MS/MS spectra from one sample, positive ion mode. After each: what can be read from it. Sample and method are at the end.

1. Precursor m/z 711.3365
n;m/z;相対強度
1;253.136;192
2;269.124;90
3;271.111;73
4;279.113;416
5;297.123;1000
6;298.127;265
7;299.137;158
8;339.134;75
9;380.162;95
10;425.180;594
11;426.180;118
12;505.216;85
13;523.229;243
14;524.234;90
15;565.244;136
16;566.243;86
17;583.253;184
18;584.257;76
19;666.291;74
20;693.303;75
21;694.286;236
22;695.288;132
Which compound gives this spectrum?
No confident match or formula. Elutes at 3.4 min.

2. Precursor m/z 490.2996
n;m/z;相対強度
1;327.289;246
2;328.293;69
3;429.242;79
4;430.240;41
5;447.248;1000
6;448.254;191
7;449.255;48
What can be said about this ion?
Tentative formulas, best first: C28H44NO4S+, score 0.31. Elutes at 5.3 min.

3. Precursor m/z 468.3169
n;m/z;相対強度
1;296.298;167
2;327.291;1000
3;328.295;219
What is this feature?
Tentative formulas, best first: C26H46NO4S+, score 0.11. Elutes at 5.3 min.

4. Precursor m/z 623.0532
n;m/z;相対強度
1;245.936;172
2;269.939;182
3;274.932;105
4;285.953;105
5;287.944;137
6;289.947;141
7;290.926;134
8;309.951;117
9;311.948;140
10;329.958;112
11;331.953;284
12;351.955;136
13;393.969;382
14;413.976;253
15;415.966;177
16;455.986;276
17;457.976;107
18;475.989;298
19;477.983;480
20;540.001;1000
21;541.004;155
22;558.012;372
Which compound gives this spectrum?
Tentative formulas, best first: C17H25N2O19P2+, score 0.19. Elutes at 3.6 min.

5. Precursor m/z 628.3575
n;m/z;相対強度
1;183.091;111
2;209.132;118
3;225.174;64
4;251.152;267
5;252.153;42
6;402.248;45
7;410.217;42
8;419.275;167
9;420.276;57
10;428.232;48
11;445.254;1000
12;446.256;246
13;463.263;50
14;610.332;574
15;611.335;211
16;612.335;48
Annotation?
Tentative formulas, best first: C32H55NO9P+, score 0.26. Elutes at 2.8 min.

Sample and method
The study covers: Streptomyces cattleya RLe1, Streptomyces mobaraensis RLe3, Streptomyces albospinus RLe7, Streptomyces lividans RLe9
Instrument: micrOTOF-Q II
Preparation in this study: Colonies excised from agar after 96 h, extracted with 1 mL ACN:MeOH or ACN:water, with or without 0.1% formic acid, sonicated. UPLC C18 Kinetex, water/ACN gradient with formic acid, micrOTOF-QII positive ESI.
Medium: solid medium
Time: 96 hours
Data set: Lychnophora ericoides Endophytes Coculture 02
